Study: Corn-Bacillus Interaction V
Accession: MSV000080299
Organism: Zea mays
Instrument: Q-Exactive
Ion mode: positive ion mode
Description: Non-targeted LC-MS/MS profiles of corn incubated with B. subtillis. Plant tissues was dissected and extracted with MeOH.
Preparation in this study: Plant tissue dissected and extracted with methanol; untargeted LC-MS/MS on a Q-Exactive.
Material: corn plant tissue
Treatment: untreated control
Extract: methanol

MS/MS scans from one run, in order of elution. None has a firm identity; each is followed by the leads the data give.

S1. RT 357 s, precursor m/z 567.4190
93.0698; I=41 C7H9+
105.0698; I=50 C8H9+
107.0855; I=45 C8H11+
119.0855; I=97 C9H11+
121.1011; I=37
131.0855; I=40 C10H11+
133.1011; I=65 C10H13+
145.1011; I=100 C11H13+
157.1012; I=55 C12H13+
159.1168; I=48 C12H15+
171.1167; I=46 C13H15+
173.1324; I=42 C13H17+
185.1323; I=37 C14H17+
197.1323; I=38 C15H17+
Assignment: C40H55O2+; most likely C40H54O2 as [M+H]+. No structure assigned. Likely class: Prenol lipids.

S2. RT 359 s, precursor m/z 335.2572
79.0544; I=28 C6H7+
81.0701; I=77 C6H9+
93.0700; I=46 C7H9+
95.0856; I=83 C7H11+
105.0711; I=19
107.0857; I=30 C8H11+
109.1012; I=43 C8H13+
119.0867; I=15
121.1012; I=29
123.1183; I=13
131.0869; I=13
135.1182; I=16
261.2254; I=13
335.2580; I=100 C21H35O3+ precursor
Assignment: A weak lead: MG 18:3, C21H36O4, [M+H-H2O]+.

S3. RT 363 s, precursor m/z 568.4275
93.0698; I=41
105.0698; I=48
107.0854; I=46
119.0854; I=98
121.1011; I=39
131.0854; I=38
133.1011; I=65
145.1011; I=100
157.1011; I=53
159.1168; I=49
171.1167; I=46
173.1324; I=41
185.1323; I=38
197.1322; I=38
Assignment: By mass alone: 173.1324 C13H17+, 171.1167 C13H15+, 159.1168 C12H15+, 157.1011 C12H13+, 145.1011 C11H13+, 133.1011 C10H13+, 131.0854 C10H11+, 119.0854 C9H11+, 107.0854 C8H11+, 105.0698 C8H9+, 93.0698 C7H9+. Tentative formulas, best first: C36H59NO2P+, score 0.10.

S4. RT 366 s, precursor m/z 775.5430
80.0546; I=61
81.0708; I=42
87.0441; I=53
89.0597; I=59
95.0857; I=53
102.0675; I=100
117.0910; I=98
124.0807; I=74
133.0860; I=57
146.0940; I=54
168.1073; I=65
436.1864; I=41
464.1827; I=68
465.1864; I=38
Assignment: By mass alone: 95.0857 C7H11+, 89.0597 C4H9O2+, 87.0441 C4H7O2+, 81.0708 C6H9+. Commonly read as 89.0597 (polyethylene glycol unit), though other structures fit.

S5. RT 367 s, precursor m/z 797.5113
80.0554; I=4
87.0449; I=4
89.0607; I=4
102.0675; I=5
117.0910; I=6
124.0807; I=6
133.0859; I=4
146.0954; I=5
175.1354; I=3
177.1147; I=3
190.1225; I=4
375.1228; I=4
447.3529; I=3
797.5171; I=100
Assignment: By mass alone: 89.0607 C4H9O2+, 87.0449 C4H7O2+. Commonly read as 89.0607 (polyethylene glycol unit), though other structures fit.

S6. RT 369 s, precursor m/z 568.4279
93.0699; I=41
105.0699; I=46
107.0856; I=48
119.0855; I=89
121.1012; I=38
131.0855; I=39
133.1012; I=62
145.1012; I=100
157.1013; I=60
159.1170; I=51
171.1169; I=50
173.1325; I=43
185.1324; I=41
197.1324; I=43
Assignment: By mass alone: 173.1325 C13H17+, 171.1169 C13H15+, 159.1170 C12H15+, 157.1013 C12H13+, 145.1012 C11H13+, 133.1012 C10H13+, 131.0855 C10H11+, 119.0855 C9H11+, 107.0856 C8H11+, 105.0699 C8H9+, 93.0699 C7H9+.

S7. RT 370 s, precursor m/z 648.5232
81.0700; I=100 C6H9+
93.0699; I=73 C7H9+
95.0855; I=94 C7H11+
107.0855; I=57 C8H11+
109.1012; I=66 C8H13+
119.0856; I=56 C9H11+
121.1012; I=55
133.1011; I=56 C10H13+
135.1167; I=45 C10H15+
137.0597; I=63 C8H9O2+
259.2055; I=47 C18H27O+
277.1795; I=45 C17H25O3+
335.2572; I=62 C21H35O3+
337.2734; I=78 C21H37O3+
Assignment: Ion formula probably C39H70NO6+. A better scan would help confirm this.

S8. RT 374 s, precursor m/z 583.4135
81.0700; I=48 C6H9+
95.0855; I=47 C7H11+
105.0699; I=39 C8H9+
107.0856; I=47 C8H11+
109.1012; I=100 C8H13+
119.0856; I=54 C9H11+
121.1013; I=45
123.1169; I=34 C9H15+
133.1011; I=40 C10H13+
205.1588; I=62 C14H21O+
210.0763; I=87
242.1020; I=55
260.1169; I=37
282.2788; I=41
Assignment: Ion formula probably C40H55O3+. Another ion of the same compound would help confirm this.

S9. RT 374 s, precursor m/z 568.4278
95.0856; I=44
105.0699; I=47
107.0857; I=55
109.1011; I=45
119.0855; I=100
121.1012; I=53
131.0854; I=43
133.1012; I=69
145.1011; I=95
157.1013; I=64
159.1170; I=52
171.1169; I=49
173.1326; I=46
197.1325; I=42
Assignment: By mass alone: 173.1326 C13H17+, 171.1169 C13H15+, 159.1170 C12H15+, 157.1013 C12H13+, 145.1011 C11H13+, 133.1012 C10H13+, 131.0854 C10H11+, 119.0855 C9H11+, 109.1011 C8H13+, 107.0857 C8H11+, 105.0699 C8H9+, 95.0856 C7H11+. Tentative formulas, best first: C36H59NO2P+, score 0.09.

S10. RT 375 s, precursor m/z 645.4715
75.0443; I=17 C3H7O2+
81.0700; I=14 C6H9+
95.0855; I=13 C7H11+
107.0855; I=11 C8H11+
109.1011; I=10 C8H13+
165.1273; I=14 C11H17O+
219.1747; I=17 C15H23O+
333.2032; I=22 C18H30NaO4+
335.2244; I=17
337.2730; I=14
391.2449; I=12 C21H36NaO5+
519.3635; I=13 C29H52NaO6+
611.4655; I=19
645.4720; I=100 C37H66NaO7+ precursor
Assignment: C37H66NaO7+; most likely C37H66O7 as [M+Na]+. No structure assigned. A better scan would help confirm this.

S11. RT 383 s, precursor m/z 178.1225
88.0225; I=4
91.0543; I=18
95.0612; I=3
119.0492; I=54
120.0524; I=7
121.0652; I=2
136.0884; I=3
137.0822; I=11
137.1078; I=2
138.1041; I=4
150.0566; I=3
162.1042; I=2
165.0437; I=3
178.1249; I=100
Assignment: Precursor loses C3H9N to 119.0492. Tentative formulas, best first: C11H16NO+, score 0.52. If right, neutral C11H15NO, [M+H]+. Under C11H16NO+: assigned ions: 119.0492 C8H7O+, 91.0543 C7H7+.

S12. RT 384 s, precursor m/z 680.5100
80.0553; I=4
89.0606; I=4
102.0684; I=5
117.0909; I=6 C6H13O2+
124.0820; I=4
145.0284; I=27 C9H5O2+
146.0957; I=4
168.1091; I=4
177.0546; I=100 C10H9O3+
178.0578; I=10
262.2565; I=3
495.2759; I=5
645.4731; I=6 C39H65O7+
646.4890; I=4
Assignment: Ion formula probably C39H70NO8+.
Structure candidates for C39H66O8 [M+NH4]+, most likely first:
- COc1cc(C=CC(=O)OCCCCCCCCCCCCCCCCCCCCCCCCCC(=O)OCC(O)CO)ccc1O 0.38
- COc1cc(C=CC(=O)OCC(O)COC(=O)CCCCCCCCCCCCCCCCCCCCCCCCCO)ccc1O (in silico) 0.04
- none of these 0.58

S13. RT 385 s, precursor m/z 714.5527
81.0708; I=4 C6H9+
93.0709; I=5 C7H9+
121.1023; I=4
146.0942; I=6
250.2532; I=9 C17H32N+
262.2274; I=5
262.2527; I=100 C18H32N+
263.2562; I=16
280.2632; I=7 C18H34NO+
516.4784; I=18 C34H62NO2+
517.4796; I=8
518.4995; I=5
534.4887; I=8 C34H64NO3+
535.4911; I=5
Assignment: A weak lead: HexCer 34:2;O3, C40H75NO9, [M+H]+.

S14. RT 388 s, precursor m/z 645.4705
75.0443; I=9 C3H7O2+
81.0706; I=3 C6H9+
95.0865; I=3 C7H11+
107.0865; I=3 C8H11+
109.1022; I=3 C8H13+
121.1023; I=3
165.1274; I=6 C11H17O+
177.0544; I=10 C10H9O3+
205.1612; I=4
333.2035; I=23 C18H30NaO4+
334.2126; I=4
389.2298; I=17 C21H34NaO5+
390.2337; I=5
645.4702; I=100 C37H66NaO7+ precursor
Assignment: Ion formula probably C37H66NaO7+.
Structure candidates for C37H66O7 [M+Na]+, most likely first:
- Bullatacin, CCCCCCCCCCC(O)C1CCC(C2CCC(C(O)CCCCCCCCCCC(O)CC3=CC(C)OC3=O)O2)O1 0.25
- Squamocin, CCCCCCC(O)CCCC(O)C1CCC(C2CCC(C(O)CCCCCCCCCCCCC3=CC(C)OC3=O)O2)O1 0.07
- Squamostatin-D, CCCCCCCCCCC(O)C1CCC(C(O)CCC(O)C2CCC(CCCCCCCCCC3=CC(C)OC3=O)O2)O1 0.06
- none of these 0.62

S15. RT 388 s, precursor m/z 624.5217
81.0700; I=27 C6H9+
95.0856; I=37 C7H11+
105.0698; I=27 C8H9+
109.1011; I=21 C8H13+
119.0855; I=23 C9H11+
133.1012; I=40 C10H13+
147.1170; I=39 C11H15+
159.1168; I=27 C12H15+
161.1324; I=20 C12H17+
241.1948; I=25 C18H25+
259.2053; I=66 C18H27O+
313.2729; I=100 C19H37O3+
314.2767; I=23
333.2420; I=49 C21H33O3+
Assignment: Ion formula probably C37H70NO6+.

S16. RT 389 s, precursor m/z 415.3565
95.0865; I=4
119.0856; I=18 C9H11+
123.0816; I=3
135.0818; I=4
151.0754; I=100 C9H11O2+
152.0807; I=11
165.0914; I=5 C10H13O2+
177.0910; I=34 C11H13O2+
178.0968; I=3
191.1067; I=25 C12H15O2+
192.1125; I=3
205.1223; I=16 C13H17O2+
206.1284; I=4
219.1407; I=3
Assignment: Ion formula probably C28H47O2+. Likely class: Prenol lipids.
Structure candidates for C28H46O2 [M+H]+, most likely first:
- CC(C)=CCCC(C)CCCC(C)CCCC1(C)CCc2cc(O)c(C)c(C)c2O1 0.28
- CC(C)=CCCC(C)CCCC(C)CCCC1(C)CCc2c(C)c(O)cc(C)c2O1 0.13
- none of these 0.59

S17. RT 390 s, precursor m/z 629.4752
75.0443; I=11 C3H7O2+
151.0775; I=4
165.1273; I=3 C11H17O+
169.0497; I=5 C8H9O4+
195.0652; I=4 C10H11O4+
197.0806; I=4 C10H13O4+
221.0444; I=4
241.0705; I=12 C11H13O6+
297.1331; I=4 C15H21O6+
313.2732; I=4 C19H37O3+
317.2084; I=12 C18H30NaO3+
318.2119; I=3
373.2349; I=11 C21H34NaO4+
629.4750; I=100 C37H66NaO6+ precursor
Assignment: C37H66NaO6+; most likely C37H66O6 as [M+Na]+. No structure assigned. A better scan would help confirm this.

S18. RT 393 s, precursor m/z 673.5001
87.0449; I=2 C4H7O2+
117.0921; I=2
177.0569; I=5
207.1016; I=2 C12H15O3+
333.2035; I=22 C18H30NaO4+
334.2101; I=4
335.2221; I=2 C20H31O4+
341.3108; I=2
389.2389; I=7
391.2523; I=2
547.4056; I=7
561.4122; I=8
562.4240; I=2
673.5016; I=100 C39H70NaO7+ precursor
Assignment: Ion formula probably C39H70NaO7+. Another ion of the same compound would help confirm this.

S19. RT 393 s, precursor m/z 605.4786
81.0708; I=26 C6H9+
93.0710; I=28
95.0856; I=37 C7H11+
105.0706; I=17 C8H9+
109.1024; I=19
119.0866; I=21 C9H11+
133.1030; I=23
147.1187; I=20
219.1744; I=100 C15H23O+
230.1316; I=21 C15H18O2+•
275.2046; I=30
277.2157; I=52 C18H29O2+
313.2738; I=45 C19H37O3+
587.4705; I=37 C37H63O5+
Assignment: Ion formula probably C37H65O6+.

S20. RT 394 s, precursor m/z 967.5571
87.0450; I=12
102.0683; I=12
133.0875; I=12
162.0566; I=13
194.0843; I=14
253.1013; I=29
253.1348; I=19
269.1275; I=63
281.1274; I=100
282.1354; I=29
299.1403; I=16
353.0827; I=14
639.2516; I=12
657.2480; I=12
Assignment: By mass alone: 87.0450 C4H7O2+.

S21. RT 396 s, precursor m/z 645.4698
75.0442; I=15 C3H7O2+
89.0605; I=8
95.0864; I=8 C7H11+
109.1020; I=6 C8H13+
165.1295; I=7
213.0791; I=11
315.1979; I=9
333.2030; I=25 C18H30NaO4+
334.2076; I=5
389.2362; I=9
519.3743; I=11
627.4601; I=21 C37H64NaO6+
628.4755; I=11
645.4700; I=100 C37H66NaO7+ precursor
Assignment: Ion formula probably C37H66NaO7+. Likely class: Fatty Acyls.
Structure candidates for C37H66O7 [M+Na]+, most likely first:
- Bullatacin, CCCCCCCCCCC(O)C1CCC(C2CCC(C(O)CCCCCCCCCCC(O)CC3=CC(C)OC3=O)O2)O1 0.25
- Squamocin, CCCCCCC(O)CCCC(O)C1CCC(C2CCC(C(O)CCCCCCCCCCCCC3=CC(C)OC3=O)O2)O1 0.09
- Bullatacinone, CCCCCCCCCCC(O)C1CCC(C2CCC(C(O)CCCCCCCCCCC3CC(CC(C)=O)C(=O)O3)O2)O1 0.06
- Squamostatin-D, CCCCCCCCCCC(O)C1CCC(C(O)CCC(O)C2CCC(CCCCCCCCCC3=CC(C)OC3=O)O2)O1 0.03
- none of these 0.57

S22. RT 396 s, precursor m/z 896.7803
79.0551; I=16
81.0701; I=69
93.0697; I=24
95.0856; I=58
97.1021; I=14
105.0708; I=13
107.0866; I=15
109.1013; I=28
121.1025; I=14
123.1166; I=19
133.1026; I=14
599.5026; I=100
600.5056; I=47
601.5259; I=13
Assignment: By mass alone: 123.1166 C9H15+, 109.1013 C8H13+, 105.0708 C8H9+, 97.1021 C7H13+, 95.0856 C7H11+, 93.0697 C7H9+, 81.0701 C6H9+, 79.0551 C6H7+.

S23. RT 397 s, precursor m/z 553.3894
263.1980; I=4 C15H28NaO2+
313.1801; I=100 C15H30NaO3S+
314.1833; I=19
315.1779; I=4
553.3894; I=44 C30H58NaO5S+ precursor
Assignment: C30H58NaO5S+; most likely C30H58O5S as [M+Na]+. No structure assigned.
Structure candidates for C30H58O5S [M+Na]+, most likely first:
- Didodecyl 3,3'-sulphinylbispropionate, CCCCCCCCCCCCOC(=O)CC[S+]([O-])CCC(=O)OCCCCCCCCCCCC 0.37
- none of these 0.63

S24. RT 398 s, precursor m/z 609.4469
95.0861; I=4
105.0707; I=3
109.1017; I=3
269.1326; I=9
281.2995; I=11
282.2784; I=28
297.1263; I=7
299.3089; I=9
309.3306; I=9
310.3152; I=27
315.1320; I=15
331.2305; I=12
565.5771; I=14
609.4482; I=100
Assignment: Ion formula probably C37H62NaO5+. Another ion of the same compound would help confirm this. Some main peaks are unassigned, so the spectrum may be mixed.

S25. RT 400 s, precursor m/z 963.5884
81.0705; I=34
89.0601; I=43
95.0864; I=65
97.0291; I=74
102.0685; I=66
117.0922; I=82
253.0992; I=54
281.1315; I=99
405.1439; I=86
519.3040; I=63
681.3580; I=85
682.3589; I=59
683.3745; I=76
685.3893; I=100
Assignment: By mass alone: 97.0291 C5H5O2+, 95.0864 C7H11+, 89.0601 C4H9O2+, 81.0705 C6H9+. Commonly read as 89.0601 (polyethylene glycol unit), though other structures fit.

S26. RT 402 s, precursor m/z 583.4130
81.0701; I=83 C6H9+
95.0492; I=41 C6H7O+
95.0856; I=68 C7H11+
105.0699; I=40 C8H9+
107.0856; I=48 C8H11+
109.1013; I=58 C8H13+
119.0857; I=69 C9H11+
121.1012; I=64
123.1168; I=82 C9H15+
133.1013; I=48 C10H13+
145.1012; I=62 C11H13+
157.1015; I=55 C12H13+
165.1275; I=100 C11H17O+
282.2833; I=50
Assignment: Ion formula probably C40H55O3+. A better scan would help confirm this.

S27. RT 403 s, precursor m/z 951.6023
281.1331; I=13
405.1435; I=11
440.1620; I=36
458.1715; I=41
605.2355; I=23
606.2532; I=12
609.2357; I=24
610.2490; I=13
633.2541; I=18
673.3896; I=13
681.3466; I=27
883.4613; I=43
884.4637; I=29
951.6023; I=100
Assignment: Not annotated.

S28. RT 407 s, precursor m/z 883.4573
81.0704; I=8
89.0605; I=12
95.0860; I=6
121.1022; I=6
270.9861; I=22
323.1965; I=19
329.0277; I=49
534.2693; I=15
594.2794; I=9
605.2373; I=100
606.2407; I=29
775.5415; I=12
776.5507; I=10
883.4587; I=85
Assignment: By mass alone: 95.0860 C7H11+, 89.0605 C4H9O2+, 81.0704 C6H9+.

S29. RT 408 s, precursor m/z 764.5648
80.0547; I=3
87.0441; I=2 C4H7O2+
89.0598; I=2
102.0677; I=3
117.0910; I=3 C6H13O2+
124.0808; I=2
133.0859; I=2
146.0939; I=3 C8H13NNa+
168.1072; I=2
175.1349; I=1 C12H17N+•
190.1228; I=1 C12H16NO+
482.3072; I=3 C24H45NNaO7+
483.3203; I=1 C26H45NO7+•
764.5648; I=100 C42H79NNaO9+ precursor
Assignment: Likely the lipid HexCer 36:2;O3 (C42H79NO9, [M+Na]+). A better scan would help confirm this.

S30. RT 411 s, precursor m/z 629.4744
75.0443; I=9 C3H7O2+
89.0606; I=3
95.0863; I=1
107.0866; I=1
109.1019; I=2 C8H13+
123.1177; I=1
165.1302; I=3
205.1612; I=1
313.2769; I=3
317.2085; I=34 C18H30NaO3+
318.2113; I=9
373.2347; I=12 C21H34NaO4+
374.2430; I=1
629.4749; I=100 C37H66NaO6+ precursor
Assignment: Ion formula probably C37H66NaO6+.

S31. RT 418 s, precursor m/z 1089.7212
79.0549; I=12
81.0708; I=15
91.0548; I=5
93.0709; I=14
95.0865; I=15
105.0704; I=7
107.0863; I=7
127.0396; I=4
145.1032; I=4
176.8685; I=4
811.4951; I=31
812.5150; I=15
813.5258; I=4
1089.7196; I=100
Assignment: By mass alone: 127.0396 C6H7O3+, 107.0863 C8H11+, 105.0704 C8H9+, 95.0865 C7H11+, 93.0709 C7H9+, 91.0548 C7H7+, 81.0708 C6H9+, 79.0549 C6H7+. Commonly read as 91.0548 (benzyl or tropylium), though other structures fit.
